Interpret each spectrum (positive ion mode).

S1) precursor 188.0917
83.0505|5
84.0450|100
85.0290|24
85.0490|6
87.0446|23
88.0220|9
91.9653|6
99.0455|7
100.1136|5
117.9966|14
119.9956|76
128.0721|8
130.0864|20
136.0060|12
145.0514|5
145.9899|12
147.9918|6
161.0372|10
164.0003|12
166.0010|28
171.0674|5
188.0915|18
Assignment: The ion is C8H14NO4+. A better scan would help confirm this. Estimated probability 0.96. Eluted at 10 s.
Peak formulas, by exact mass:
188.0915 precursor
130.0864 C6H12NO2+
128.0721 C6H10NO2+
100.1136 C6H14N+
99.0455 C5H7O2+
87.0446 C4H7O2+
85.0290 C4H5O2+
84.0450 C4H6NO+
83.0505 C5H7O+

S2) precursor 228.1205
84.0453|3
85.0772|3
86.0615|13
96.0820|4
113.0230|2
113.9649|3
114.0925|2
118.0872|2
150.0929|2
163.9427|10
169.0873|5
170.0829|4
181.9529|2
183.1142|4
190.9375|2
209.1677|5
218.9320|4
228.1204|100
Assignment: The ion is C9H19NNaO4+. This ion alone may not settle the call. Eluted at 36 s.

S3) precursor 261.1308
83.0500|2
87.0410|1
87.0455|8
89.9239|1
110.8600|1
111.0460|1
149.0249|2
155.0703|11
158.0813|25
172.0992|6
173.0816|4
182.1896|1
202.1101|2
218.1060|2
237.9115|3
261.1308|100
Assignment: Tentative composition C10H22NaO6+. This ion alone may not settle the call. Eluted at 37 s.

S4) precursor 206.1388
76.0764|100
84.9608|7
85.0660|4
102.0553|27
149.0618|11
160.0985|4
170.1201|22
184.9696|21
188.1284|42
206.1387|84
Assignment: [M+H]+ of C9H19NO4; a weak lead is Dexpanthenol, CC(C)(CO)C(O)C(=O)NCCCO or something close to it. A better scan would help confirm this. Estimated probability 0.64. Eluted at 40 s.
Possible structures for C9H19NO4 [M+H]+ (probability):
Dexpanthenol, CC(C)(CO)C(O)C(=O)NCCCO: 23%
something else: 77%
Peak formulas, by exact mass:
206.1387 precursor
188.1284 C9H18NO3+
160.0985 C7H14NO3+
102.0553 C4H8NO2+
85.0660 C5H9O+
76.0764 C3H10NO+

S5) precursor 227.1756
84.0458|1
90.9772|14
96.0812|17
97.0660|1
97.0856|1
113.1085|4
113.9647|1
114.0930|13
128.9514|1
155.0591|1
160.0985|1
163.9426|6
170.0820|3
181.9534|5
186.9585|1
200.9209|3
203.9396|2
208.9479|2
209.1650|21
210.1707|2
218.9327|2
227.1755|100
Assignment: Tentative composition C12H23N2O2+. Eluted at 41 s.

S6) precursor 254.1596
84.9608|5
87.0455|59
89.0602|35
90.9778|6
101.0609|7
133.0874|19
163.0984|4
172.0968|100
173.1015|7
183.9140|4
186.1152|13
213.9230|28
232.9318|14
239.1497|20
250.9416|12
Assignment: Tentative composition C10H24NO6+. Estimated probability 0.86. Eluted at 41 s.
Peak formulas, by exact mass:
172.0968 C8H14NO3+
133.0874 C6H13O3+
101.0609 C5H9O2+
89.0602 C4H9O2+

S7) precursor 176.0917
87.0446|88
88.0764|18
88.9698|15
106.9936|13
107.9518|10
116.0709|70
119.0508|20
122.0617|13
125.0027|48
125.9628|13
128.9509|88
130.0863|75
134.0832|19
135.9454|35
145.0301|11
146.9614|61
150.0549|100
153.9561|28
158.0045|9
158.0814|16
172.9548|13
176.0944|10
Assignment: Ion C7H14NO4+, likely [M+H]+ of C7H13NO4; structure open. Some main peaks are unassigned, so the spectrum may be mixed. Eluted at 42 s.

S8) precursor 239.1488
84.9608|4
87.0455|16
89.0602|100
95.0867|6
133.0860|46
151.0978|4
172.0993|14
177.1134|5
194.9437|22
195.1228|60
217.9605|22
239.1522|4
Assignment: Likely pentaethylene glycol, OCCOCCOCCOCCOCCO (C10H22O6, [M+H]+). Class: Organooxygen compounds. Estimated probability 0.77. Eluted at 44 s.
Possible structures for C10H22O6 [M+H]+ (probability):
pentaethylene glycol, OCCOCCOCCOCCOCCO: 77%
something else: 23%
Peak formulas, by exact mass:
239.1522 precursor
195.1228 C8H19O5+
177.1134 C8H17O4+ (*CCOCCOCCOCCO)
151.0978 C6H15O4+ (*OCCOCCOCCO)
133.0860 C6H13O3+ (*CCOCCOCCO)
95.0867 C7H11+
89.0602 C4H9O2+ (*CCOCCO)
87.0455 C4H7O2+

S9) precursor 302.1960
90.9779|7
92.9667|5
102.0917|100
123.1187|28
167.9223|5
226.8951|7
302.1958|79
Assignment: Low-mass fragments fit 102.0917 C5H12NO+. Candidate ion formulas, none certain: C15H28NO5+ (40% of fragment height). Eluted at 56 s.

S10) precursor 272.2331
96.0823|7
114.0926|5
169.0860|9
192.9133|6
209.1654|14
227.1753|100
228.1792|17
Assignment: Losses from the precursor: C2H7N to 227.1753. Low-mass fragments fit 114.0926 C6H12NO+. Eluted at 57 s.

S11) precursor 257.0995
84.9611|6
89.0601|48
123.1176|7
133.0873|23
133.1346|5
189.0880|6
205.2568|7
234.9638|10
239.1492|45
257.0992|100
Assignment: Low-mass fragments fit 133.0873 C6H13O3+, 89.0601 C4H9O2+. Eluted at 67 s.

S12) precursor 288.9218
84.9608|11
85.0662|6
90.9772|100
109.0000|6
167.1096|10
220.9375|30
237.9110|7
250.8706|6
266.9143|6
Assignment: Likely inorganic or metal-containing ion. Estimated probability 0.80. Eluted at 77 s.

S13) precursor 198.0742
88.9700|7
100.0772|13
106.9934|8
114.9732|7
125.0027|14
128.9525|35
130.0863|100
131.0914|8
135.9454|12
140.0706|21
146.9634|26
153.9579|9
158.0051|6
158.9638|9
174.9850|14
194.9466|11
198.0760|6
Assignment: The ion is C7H13NNaO4+. This ion alone may not settle the call. Some main peaks are unassigned, so the spectrum may be mixed. Eluted at 92 s.

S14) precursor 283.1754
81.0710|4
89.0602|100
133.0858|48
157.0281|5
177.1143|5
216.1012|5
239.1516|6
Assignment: Likely Hexaethylene glycol, OCCOCCOCCOCCOCCOCCO (C12H26O7, [M+H]+). Class: Organooxygen compounds. Estimated probability 0.81. Eluted at 92 s.
Possible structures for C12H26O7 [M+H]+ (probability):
Hexaethylene glycol, OCCOCCOCCOCCOCCOCCO: 81%
something else: 19%
Peak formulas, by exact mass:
133.0858 C6H13O3+ (*CCOCCOCCO)
89.0602 C4H9O2+ (*CCOCCO)
81.0710 C6H9+

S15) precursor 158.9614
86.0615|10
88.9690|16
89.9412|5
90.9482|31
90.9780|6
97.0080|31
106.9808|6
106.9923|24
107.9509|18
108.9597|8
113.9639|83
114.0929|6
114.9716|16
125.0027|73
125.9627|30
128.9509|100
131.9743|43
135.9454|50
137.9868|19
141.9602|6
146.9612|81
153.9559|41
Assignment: Likely inorganic or metal-containing ion. Estimated probability 0.80. Eluted at 95 s.

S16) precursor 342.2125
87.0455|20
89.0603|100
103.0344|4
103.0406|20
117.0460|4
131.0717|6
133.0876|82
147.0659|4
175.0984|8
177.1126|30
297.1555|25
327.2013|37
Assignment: Tentative composition C14H32NO8+. The call may need more than this one scan. Estimated probability 0.64. Eluted at 101 s.
Peak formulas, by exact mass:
297.1555 C12H25O8+
177.1126 C8H17O4+
147.0659 C6H11O4+
133.0876 C6H13O3+
131.0717 C6H11O3+
89.0603 C4H9O2+
87.0455 C4H7O2+

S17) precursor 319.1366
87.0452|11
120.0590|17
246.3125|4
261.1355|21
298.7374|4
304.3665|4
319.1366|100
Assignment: Tentative composition C12H24NaO8+. Estimated probability 0.51. Eluted at 101 s.
Peak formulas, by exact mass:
319.1366 precursor
261.1355 C12H21O6+
87.0452 C4H7O2+

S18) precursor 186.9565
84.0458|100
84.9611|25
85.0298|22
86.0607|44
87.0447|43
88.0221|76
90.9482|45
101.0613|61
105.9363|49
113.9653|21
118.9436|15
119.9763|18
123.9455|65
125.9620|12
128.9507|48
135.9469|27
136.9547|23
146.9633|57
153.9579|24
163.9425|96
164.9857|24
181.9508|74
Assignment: Likely inorganic or metal-containing ion. Estimated probability 0.80. Eluted at 107 s.

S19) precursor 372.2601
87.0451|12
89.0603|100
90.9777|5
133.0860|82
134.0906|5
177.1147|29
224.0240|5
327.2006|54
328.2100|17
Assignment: Ion C16H38NO8+, likely [M+NH4]+ of C16H34O8; structure open. Class: Organooxygen compounds. A better scan would help confirm this. Estimated probability 0.88. Eluted at 108 s.
Possible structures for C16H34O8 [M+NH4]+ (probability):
CCOCCOCCOCCOCCOCCOCCOCCO: 16%
something else: 84%
Peak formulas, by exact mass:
133.0860 C6H13O3+
89.0603 C4H9O2+
87.0451 C4H7O2+

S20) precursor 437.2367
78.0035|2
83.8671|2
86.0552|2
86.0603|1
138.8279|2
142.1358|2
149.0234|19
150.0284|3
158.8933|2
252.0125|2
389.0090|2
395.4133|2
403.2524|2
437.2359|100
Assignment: Tentatively Nonaethylene glycol, OCCOCCOCCOCCOCCOCCOCCOCCOCCO (C18H38O10, [M+Na]+). This ion alone may not settle the call. Estimated probability 0.54. Eluted at 120 s.
Peak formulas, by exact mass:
437.2359 precursor
149.0234 C8H5O3+

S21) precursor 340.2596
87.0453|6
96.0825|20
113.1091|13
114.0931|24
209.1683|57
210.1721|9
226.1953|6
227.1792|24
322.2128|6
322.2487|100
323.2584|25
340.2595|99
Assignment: The ion is C18H34N3O3+. A better scan would help confirm this. Eluted at 121 s.

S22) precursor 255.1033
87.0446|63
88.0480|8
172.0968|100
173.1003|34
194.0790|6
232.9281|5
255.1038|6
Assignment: Tentatively 2-[acetyl(2-acetyloxyethyl)amino]ethyl acetate, CC(=O)OCCN(CCOC(C)=O)C(C)=O (C10H17NO5, [M+Na]+). The selected precursor is its M+1 isotope peak. Estimated probability 0.56. Eluted at 127 s.

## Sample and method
Instrument: Q-Exactive
Run details: method: Q-Exactive LC-MS/MS; run type: blank
Data set: 3D-Maize I
Repository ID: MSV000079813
